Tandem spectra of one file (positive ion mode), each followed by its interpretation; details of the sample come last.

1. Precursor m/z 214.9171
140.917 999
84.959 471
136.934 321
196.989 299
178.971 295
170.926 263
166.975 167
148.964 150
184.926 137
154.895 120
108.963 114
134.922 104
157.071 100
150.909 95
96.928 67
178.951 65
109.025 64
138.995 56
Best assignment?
Likely inorganic or metal-containing ion. A better scan would help confirm this. Elutes at 4.8 min.

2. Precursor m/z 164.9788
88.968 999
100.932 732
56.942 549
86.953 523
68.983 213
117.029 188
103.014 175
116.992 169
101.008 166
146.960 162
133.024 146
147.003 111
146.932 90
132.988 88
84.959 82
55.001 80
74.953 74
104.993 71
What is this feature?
Likely inorganic or metal-containing ion. Elutes at 4.9 min.

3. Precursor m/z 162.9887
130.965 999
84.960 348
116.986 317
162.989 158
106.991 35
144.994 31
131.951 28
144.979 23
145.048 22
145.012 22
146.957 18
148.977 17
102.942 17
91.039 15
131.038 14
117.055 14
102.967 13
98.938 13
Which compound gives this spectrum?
Likely inorganic or metal-containing ion. Elutes at 5.0 min.

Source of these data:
MS platform: 6545 Q-TOF LC/MS
Sample: run type: blank
Data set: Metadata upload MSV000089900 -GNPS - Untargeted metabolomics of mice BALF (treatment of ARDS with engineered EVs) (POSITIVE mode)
